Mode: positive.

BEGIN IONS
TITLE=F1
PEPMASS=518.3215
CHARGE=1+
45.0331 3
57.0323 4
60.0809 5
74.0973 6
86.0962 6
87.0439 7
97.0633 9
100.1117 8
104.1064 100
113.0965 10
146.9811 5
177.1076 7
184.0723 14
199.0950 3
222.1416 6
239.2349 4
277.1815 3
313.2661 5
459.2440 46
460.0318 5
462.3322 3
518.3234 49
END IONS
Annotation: A weak lead: LPC 16:0, C24H50NO7P, [M+Na]+. tR 7.1 min.

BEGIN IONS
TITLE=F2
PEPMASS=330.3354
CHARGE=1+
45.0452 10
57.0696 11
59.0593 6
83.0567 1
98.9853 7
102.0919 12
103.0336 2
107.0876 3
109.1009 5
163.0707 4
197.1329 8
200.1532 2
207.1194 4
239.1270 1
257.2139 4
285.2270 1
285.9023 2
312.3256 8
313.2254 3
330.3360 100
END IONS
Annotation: The ion is C20H44NO2+. tR 6.0 min.

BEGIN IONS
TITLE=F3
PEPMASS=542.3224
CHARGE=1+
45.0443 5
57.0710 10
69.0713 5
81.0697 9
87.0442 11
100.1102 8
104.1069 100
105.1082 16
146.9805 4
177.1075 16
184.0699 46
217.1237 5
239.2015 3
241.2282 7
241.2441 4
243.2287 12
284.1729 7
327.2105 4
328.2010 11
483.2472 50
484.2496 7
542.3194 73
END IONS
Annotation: Probably LPC 20:5, C28H48NO7P, as [M+H]+. tR 5.9 min.

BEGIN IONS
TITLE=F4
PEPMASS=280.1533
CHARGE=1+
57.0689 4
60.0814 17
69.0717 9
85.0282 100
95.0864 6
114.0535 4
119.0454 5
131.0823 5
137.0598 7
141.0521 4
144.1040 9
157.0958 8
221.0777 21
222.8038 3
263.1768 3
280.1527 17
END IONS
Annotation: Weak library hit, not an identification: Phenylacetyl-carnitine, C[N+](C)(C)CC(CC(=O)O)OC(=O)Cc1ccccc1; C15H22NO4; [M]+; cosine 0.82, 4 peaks. Tentative formulas, best first: C15H22NO4+, score 0.59. Small ions: 95.0864 C7H11+, 85.0282 C4H5O2+, 60.0814 C3H10N+. Often a marker: 85.0282 (the acylcarnitine marker); isomers are possible. tR 7.0 min.

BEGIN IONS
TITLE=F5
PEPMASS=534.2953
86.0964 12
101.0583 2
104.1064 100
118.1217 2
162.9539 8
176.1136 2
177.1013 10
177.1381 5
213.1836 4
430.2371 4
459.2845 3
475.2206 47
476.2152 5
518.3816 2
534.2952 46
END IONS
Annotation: Probably LPC 16:0, C24H50NO7P, as [M+K]+. tR 6.0 min.

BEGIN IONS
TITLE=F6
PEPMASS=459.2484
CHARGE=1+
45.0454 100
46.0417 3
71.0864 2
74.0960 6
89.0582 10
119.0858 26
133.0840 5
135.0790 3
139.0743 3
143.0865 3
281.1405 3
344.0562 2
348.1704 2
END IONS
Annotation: Small ions: 119.0858 C9H11+, 74.0960 C4H12N+. tR 6.1 min.

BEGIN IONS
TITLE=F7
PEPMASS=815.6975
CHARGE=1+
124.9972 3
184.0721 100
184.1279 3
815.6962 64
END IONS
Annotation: Likely formula C47H95N2O6P ([M+H]+, ion C47H96N2O6P+). tR 6.9 min.

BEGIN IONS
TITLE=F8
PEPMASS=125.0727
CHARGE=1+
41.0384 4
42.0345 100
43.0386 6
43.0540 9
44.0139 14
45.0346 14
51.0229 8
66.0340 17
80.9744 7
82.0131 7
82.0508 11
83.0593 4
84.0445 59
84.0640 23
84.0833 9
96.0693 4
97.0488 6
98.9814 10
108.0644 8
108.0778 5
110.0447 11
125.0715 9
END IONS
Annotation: Small ions: 84.0445 C4H6NO+, 66.0340 C4H4N+, 51.0229 C4H3+, 43.0540 C3H7+, 42.0345 C2H4N+. Often a marker: 84.0445 (glutamate or glutamine fragment); isomers are possible. tR 6.6 min.

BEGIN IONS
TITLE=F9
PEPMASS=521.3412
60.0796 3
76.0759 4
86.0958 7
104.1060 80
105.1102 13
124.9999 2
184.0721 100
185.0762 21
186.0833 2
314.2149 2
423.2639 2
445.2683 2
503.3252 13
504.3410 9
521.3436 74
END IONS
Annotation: Small ions: 104.1060 C5H14NO+, 86.0958 C5H12N+. Often a marker: 104.1060 (choline); isomers are possible. tR 6.0 min.

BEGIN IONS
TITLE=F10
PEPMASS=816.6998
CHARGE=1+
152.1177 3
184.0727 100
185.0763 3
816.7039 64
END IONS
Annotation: Probably SM 42:1;O2, C47H95N2O6P, as [M+H]+. What was isolated is the M+1 isotope of that ion. tR 6.9 min.

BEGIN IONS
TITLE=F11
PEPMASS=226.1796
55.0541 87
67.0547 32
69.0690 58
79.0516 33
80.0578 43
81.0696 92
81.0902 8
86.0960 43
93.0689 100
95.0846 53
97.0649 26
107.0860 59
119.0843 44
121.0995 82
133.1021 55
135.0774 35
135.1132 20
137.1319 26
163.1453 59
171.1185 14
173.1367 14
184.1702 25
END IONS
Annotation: Likely formula C13H23NO2 ([M+H]+, ion C13H24NO2+). tR 7.2 min.

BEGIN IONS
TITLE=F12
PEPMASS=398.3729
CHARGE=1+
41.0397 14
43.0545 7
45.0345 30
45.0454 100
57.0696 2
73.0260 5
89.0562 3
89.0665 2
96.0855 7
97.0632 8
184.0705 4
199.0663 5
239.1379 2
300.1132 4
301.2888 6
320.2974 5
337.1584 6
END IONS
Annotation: Tentative formulas, best first: C23H48N3O2+, score 0.16. Small ions: 43.0545 C3H7+. tR 6.8 min.

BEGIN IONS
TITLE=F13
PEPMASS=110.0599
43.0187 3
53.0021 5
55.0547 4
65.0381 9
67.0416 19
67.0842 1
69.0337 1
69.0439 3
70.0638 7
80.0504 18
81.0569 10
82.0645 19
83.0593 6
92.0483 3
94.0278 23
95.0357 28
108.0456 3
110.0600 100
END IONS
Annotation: Ion formula probably C6H8NO+. The call may need more than this one scan. tR 6.4 min.
Possible structures for C6H7NO [M+H]+ (probability): 3-Hydroxy-2-methylpyridine, Cc1ncccc1O, p=0.20; 6-Methyl-3-hydroxypyridine, Cc1ccc(O)cn1, p=0.03; not listed, p=0.77

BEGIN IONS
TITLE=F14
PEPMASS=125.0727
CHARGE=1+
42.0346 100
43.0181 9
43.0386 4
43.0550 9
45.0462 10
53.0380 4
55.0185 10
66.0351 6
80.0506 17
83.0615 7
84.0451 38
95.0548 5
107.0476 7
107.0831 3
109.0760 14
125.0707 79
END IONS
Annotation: Neutral losses: CH3NO to 80.0506. Small ions: 109.0760 C6H9N2+, 84.0451 C4H6NO+, 55.0185 C3H3O+, 43.0550 C3H7+, 43.0181 C2H3O+, 42.0346 C2H4N+. Often a marker: 84.0451 (glutamate or glutamine fragment); isomers are possible. tR 7.1 min.

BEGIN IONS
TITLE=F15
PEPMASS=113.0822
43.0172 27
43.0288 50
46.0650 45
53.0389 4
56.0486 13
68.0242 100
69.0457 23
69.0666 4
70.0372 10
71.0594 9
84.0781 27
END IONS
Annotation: [M+H]+ of C4H8N4; best candidate, uncertain: 2-cyano-1,1-dimethylguanidine, CN(C)C(N)=NC#N. Class: Organonitrogen compounds. tR 6.2 min.
Possible structures for C4H8N4 [M+H]+ (probability): 2-cyano-1,1-dimethylguanidine, CN(C)C(N)=NC#N, p=0.62; 1-cyano-2-ethylguanidine, CCN=C(N)NC#N, p=0.05; not listed, p=0.33

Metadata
Sample origin: Homo sapiens
Mass spectrometer: 6545 Q-TOF LC/MS
Sample metadata: dose: 2 uL injection
Project: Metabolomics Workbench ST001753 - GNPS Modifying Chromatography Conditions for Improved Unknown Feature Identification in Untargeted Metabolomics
